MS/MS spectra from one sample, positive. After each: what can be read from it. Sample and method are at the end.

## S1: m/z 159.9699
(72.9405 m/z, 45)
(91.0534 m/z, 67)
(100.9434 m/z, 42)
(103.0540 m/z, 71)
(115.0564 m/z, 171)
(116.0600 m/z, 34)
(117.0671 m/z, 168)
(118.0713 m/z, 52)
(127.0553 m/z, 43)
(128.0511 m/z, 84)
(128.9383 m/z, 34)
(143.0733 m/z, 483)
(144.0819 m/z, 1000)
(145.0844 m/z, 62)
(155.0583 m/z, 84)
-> Unknown. Elutes at 1.8 min.

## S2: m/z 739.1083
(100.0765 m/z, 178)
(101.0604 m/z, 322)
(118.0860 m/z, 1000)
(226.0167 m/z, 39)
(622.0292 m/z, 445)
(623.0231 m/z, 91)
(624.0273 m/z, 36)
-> By mass alone: 118.0860 C5H12NO2+, 101.0604 C5H9O2+, 100.0765 C5H10NO+. Elutes at 0.3 min.

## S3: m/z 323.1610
(96.0778 m/z, 37)
(124.0767 m/z, 220) C7H10NO+
(136.0755 m/z, 351) C8H10NO+
(137.0795 m/z, 36)
(138.0935 m/z, 33)
(164.0714 m/z, 1000) C9H10NO2+
(165.0718 m/z, 77)
(182.0808 m/z, 82)
(184.9586 m/z, 25)
(244.9180 m/z, 26)
-> Ion formula probably C16H23N2O5+. Elutes at 3.3 min.

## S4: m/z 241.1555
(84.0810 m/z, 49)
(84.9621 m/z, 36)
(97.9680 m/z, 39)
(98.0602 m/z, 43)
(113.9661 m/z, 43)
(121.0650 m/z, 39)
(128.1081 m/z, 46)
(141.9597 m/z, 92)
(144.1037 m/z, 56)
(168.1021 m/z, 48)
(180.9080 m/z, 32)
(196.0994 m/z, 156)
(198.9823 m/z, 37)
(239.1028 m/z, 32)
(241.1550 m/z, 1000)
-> Ion formula C12H21N2O3+; adduct and structure open. A better scan would help confirm this. Elutes at 0.4 min.

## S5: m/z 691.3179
(120.0814 m/z, 286) C8H10N+
(132.1020 m/z, 146) C6H14NO2+
(147.0925 m/z, 143) C9H11N2+
(162.0921 m/z, 86) C10H12NO+
(173.1284 m/z, 66) C8H17N2O2+
(175.0877 m/z, 413) C10H11N2O+
(201.1267 m/z, 79)
(205.0982 m/z, 121) C11H13N2O2+
(217.0975 m/z, 122) C12H13N2O2+
(219.1357 m/z, 330) C9H19N2O4+
(222.0782 m/z, 229)
(264.1046 m/z, 159)
(269.1305 m/z, 57) C16H17N2O2+
(281.1284 m/z, 98) C17H17N2O2+
(283.1452 m/z, 368) C17H19N2O2+
(284.1476 m/z, 111)
(292.0964 m/z, 297)
(292.1309 m/z, 74) C14H18N3O4+
(293.1000 m/z, 115)
(309.1262 m/z, 1000) C18H17N2O3+
(310.1260 m/z, 236) C10H20N3O8+
(311.1385 m/z, 66)
(325.1549 m/z, 68) C19H21N2O3+
(335.1627 m/z, 66) C17H23N2O5+
(396.1557 m/z, 171) C21H22N3O5+
(527.2504 m/z, 116)
(528.2488 m/z, 83)
(545.2578 m/z, 70)
-> Ion formula probably C33H47N4O12+. Elutes at 3.3 min.

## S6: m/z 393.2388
(82.0668 m/z, 105)
(84.0817 m/z, 1000) C5H10N+
(110.0617 m/z, 57)
(128.0747 m/z, 54)
(134.0975 m/z, 87) C9H12N+
(136.0801 m/z, 60)
(149.0220 m/z, 61)
(150.0898 m/z, 68)
(158.0945 m/z, 63)
(169.0990 m/z, 55)
(175.1161 m/z, 57)
(176.1221 m/z, 52)
(192.1008 m/z, 59)
(218.1558 m/z, 53) C14H20NO+
(228.1371 m/z, 264)
(229.1438 m/z, 61) C12H21O4+
(233.0702 m/z, 55)
(246.1493 m/z, 143) C15H20NO2+
(248.1634 m/z, 90)
(260.1638 m/z, 99)
(264.1602 m/z, 102) C15H22NO3+
(311.2130 m/z, 261) C20H27N2O+ (CH6O4 lost)
(312.1952 m/z, 84)
(322.1767 m/z, 58)
(329.2227 m/z, 204) C20H29N2O2+ (CH2O2 + H2O lost)
(347.2374 m/z, 161)
(375.2374 m/z, 59)
-> Ion formula probably C21H33N2O5+. Elutes at 3.1 min.

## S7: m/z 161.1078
(71.9301 m/z, 13)
(72.9387 m/z, 21)
(91.0544 m/z, 66) C7H7+ (C3H6N2 lost)
(103.0542 m/z, 39)
(115.0553 m/z, 179) C9H7+ (CH6N2 lost)
(116.0589 m/z, 54)
(117.0698 m/z, 213) C9H9+ (CH4N2 lost)
(118.0618 m/z, 30)
(118.9454 m/z, 14)
(127.0547 m/z, 49)
(128.0520 m/z, 49)
(132.0816 m/z, 22)
(134.0601 m/z, 13)
(142.0658 m/z, 21)
(143.0734 m/z, 423) C10H9N+•
(144.0810 m/z, 1000) C10H10N+ (NH3 lost)
(145.0837 m/z, 107)
(146.0597 m/z, 10)
(155.0601 m/z, 44)
-> Likely Tryptamine, NCCc1c[nH]c2ccccc12 (C10H12N2, [M+H]+). Class: Indoles and derivatives. Elutes at 1.7 min.
Structure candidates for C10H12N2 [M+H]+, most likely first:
- Tryptamine, NCCc1c[nH]c2ccccc12, p=83%
- not listed, p=17%

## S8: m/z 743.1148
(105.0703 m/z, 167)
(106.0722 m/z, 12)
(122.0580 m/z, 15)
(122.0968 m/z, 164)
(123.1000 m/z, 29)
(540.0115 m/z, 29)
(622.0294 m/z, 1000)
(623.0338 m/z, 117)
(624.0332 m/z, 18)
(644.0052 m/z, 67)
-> By mass alone: 122.0968 C8H12N+, 105.0703 C8H9+. Elutes at 0.9 min.

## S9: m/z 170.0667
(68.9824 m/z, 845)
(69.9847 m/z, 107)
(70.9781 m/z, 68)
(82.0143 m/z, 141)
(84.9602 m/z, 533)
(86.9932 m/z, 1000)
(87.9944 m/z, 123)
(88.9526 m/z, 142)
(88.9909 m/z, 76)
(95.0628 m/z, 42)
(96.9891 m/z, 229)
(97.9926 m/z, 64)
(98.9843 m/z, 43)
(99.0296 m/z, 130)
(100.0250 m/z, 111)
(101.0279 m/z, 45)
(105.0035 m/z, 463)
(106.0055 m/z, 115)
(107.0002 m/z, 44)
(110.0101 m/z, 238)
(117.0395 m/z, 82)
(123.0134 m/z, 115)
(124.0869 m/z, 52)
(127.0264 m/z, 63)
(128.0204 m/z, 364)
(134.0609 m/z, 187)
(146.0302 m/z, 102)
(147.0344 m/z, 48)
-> Losses from the precursor: C3H6 to 128.0204. Elutes at 0.2 min.

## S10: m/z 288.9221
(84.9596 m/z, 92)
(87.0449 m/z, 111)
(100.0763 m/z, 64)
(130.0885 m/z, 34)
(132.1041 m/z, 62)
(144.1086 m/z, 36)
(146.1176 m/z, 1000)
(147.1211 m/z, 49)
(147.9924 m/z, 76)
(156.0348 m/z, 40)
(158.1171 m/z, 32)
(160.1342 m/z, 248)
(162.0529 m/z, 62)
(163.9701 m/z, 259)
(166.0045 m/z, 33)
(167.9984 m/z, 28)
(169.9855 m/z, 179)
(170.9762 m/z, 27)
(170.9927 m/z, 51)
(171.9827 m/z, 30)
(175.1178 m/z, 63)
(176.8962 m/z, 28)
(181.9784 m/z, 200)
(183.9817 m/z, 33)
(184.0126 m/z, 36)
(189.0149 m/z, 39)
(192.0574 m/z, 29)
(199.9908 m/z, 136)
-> By mass alone: 87.0449 C4H7O2+. Elutes at 0.2 min.

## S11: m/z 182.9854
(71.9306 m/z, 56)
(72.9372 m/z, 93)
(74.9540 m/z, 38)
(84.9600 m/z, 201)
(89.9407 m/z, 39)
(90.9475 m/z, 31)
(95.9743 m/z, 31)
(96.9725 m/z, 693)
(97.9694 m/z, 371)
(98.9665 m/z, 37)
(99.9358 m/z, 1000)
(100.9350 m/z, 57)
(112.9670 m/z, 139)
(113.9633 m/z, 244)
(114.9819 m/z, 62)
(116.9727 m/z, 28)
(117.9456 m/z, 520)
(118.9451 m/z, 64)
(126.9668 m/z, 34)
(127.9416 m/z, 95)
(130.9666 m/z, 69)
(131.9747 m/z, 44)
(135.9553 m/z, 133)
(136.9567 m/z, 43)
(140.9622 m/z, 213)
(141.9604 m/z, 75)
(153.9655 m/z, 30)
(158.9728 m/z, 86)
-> Likely inorganic or metal-containing ion. Elutes at 0.2 min.

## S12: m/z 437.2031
(116.0718 m/z, 106) C5H10NO2+
(161.0709 m/z, 55) C9H9N2O+
(195.0765 m/z, 1000) C9H11N2O3+
(196.0792 m/z, 104)
(223.0722 m/z, 816) C10H11N2O4+
(224.0745 m/z, 80)
(294.1451 m/z, 62) C14H20N3O4+
-> Ion formula probably C20H29N4O7+. Elutes at 2.7 min.

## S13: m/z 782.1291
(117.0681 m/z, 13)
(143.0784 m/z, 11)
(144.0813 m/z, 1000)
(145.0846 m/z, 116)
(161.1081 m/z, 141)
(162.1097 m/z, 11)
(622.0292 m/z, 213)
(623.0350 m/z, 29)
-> By mass alone: 161.1081 C10H13N2+, 144.0813 C10H10N+. Elutes at 1.7 min.

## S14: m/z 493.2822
(98.0969 m/z, 74) C6H12N+
(100.0764 m/z, 60) C5H10NO+
(112.1127 m/z, 86) C7H14N+
(119.0498 m/z, 69) C8H7O+
(120.0586 m/z, 83)
(129.1396 m/z, 41) C7H17N2+
(145.0295 m/z, 43) C9H5O2+
(155.1186 m/z, 306) C8H15N2O+
(156.1239 m/z, 52)
(214.1911 m/z, 82) C11H24N3O+
(229.2026 m/z, 197) C11H25N4O+
(230.2053 m/z, 32)
(251.0719 m/z, 259) C16H11O3+
(253.0848 m/z, 59)
(265.0862 m/z, 859) C17H13O3+
(266.0880 m/z, 168)
(267.0948 m/z, 39)
(269.0824 m/z, 39)
(322.1455 m/z, 58) C20H20NO3+
(348.1637 m/z, 53)
(419.1967 m/z, 41) C25H27N2O4+ (C3H10N2 lost)
(420.2059 m/z, 30)
(450.2419 m/z, 58) C26H32N3O4+ (C2H5N lost)
(451.2427 m/z, 32)
(464.2561 m/z, 133) C27H34N3O4+ (CH3N lost)
(465.2636 m/z, 45)
(476.2526 m/z, 63)
(493.2804 m/z, 1000) C28H37N4O4+ (precursor)
-> [M+H]+ of C28H36N4O4; a weak lead is O=C1C2c3cc(ccc3OC2c2ccc(O)cc2)C2CC(O)=NCCCN1CCCCNCCCN2 or something close to it. Elutes at 3.2 min.
Structure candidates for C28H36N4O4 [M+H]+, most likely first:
- O=C1C2c3cc(ccc3OC2c2ccc(O)cc2)C2CC(O)=NCCCN1CCCCNCCCN2, p=35%
- O=C1CC2NCCCNCCCCN(CCCN1)C(=O)C=Cc1ccc(O)c(c1)Oc1ccc2cc1, p=12%
- O=C1CC2NCCCNCCCCN(CCCN1)C(=O)C1c3c(cccc32)OC1c1ccc(O)cc1, p=11%
- O=C1CC2NCCCCNCCCN(CCCN1)C(=O)C1c3cc2ccc3OC1c1ccc(O)cc1, p=6%
- not listed, p=36%

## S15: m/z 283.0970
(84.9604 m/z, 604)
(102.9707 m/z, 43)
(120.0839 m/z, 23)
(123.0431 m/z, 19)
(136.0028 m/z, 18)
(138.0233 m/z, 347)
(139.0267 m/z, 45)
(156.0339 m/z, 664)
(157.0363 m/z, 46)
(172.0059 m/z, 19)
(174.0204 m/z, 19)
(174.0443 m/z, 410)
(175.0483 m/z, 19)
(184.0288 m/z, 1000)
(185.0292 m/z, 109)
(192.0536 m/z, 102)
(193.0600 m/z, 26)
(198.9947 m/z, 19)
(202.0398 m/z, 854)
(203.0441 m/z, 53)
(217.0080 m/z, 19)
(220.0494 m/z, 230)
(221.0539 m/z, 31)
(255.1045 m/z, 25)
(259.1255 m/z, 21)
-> Reads as calcium adduct ion (CaC11H19N2O4+). Elutes at 0.6 min.

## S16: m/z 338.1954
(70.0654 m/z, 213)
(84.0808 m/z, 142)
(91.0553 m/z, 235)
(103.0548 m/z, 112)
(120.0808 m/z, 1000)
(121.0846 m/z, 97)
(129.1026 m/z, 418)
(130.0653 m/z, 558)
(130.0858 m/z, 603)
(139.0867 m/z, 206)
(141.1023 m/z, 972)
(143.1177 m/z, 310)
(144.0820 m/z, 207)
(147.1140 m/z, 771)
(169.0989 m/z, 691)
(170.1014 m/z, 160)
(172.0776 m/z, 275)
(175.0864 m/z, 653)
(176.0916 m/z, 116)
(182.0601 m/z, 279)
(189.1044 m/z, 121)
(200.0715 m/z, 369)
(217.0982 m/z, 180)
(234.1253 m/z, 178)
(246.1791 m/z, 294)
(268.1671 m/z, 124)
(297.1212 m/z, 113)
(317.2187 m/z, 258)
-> Ion formula probably C16H29NNaO5+. Another ion of the same compound would help confirm this. Elutes at 2.9 min.

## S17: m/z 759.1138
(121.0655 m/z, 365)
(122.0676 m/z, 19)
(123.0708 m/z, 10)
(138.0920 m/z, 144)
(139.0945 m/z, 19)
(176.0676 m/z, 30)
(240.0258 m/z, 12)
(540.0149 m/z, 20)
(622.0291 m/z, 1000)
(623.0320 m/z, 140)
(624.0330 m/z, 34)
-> By mass alone: 138.0920 C8H12NO+, 121.0655 C8H9O+. Elutes at 0.4 min.

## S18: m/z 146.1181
(58.0678 m/z, 11)
(60.0822 m/z, 32)
(62.9306 m/z, 13)
(84.0813 m/z, 37)
(84.9608 m/z, 15)
(87.0445 m/z, 1000) C4H7O2+ (C3H9N lost)
(88.0481 m/z, 36)
(144.1024 m/z, 122)
(146.1179 m/z, 281) C7H16NO2+ (precursor)
-> [M]+ of C7H16NO2; best candidate, uncertain: Acetylcholine, CC(=O)OCC[N+](C)(C)C. Elutes at 0.3 min.
Structure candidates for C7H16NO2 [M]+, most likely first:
- Acetylcholine, CC(=O)OCC[N+](C)(C)C, p=57%
- Deoxycarnitine, C[N+](C)(C)CCCC(=O)O, p=9%
- not listed, p=34%

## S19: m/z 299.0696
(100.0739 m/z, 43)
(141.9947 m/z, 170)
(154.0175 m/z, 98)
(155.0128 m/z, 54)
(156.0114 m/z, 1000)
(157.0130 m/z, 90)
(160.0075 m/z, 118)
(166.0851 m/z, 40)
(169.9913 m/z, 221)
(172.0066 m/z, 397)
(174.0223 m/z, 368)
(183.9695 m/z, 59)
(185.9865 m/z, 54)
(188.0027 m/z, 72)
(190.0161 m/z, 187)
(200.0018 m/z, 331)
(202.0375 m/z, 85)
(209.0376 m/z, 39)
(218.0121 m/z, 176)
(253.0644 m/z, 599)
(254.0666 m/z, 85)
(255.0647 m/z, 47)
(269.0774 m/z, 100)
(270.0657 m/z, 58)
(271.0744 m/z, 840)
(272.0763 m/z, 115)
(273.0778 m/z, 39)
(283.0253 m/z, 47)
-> Reads as iron adduct ion (FeC11H19N2O4+). Elutes at 0.6 min.

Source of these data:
Organism or sample type: Acinonyx jubatus
MS platform: maXis
Study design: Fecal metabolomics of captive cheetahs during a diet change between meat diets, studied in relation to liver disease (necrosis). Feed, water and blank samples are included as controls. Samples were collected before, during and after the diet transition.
Health: healthy
Time: DAY 88
Method: C18 positive ESI maXis
Material: feces
Study: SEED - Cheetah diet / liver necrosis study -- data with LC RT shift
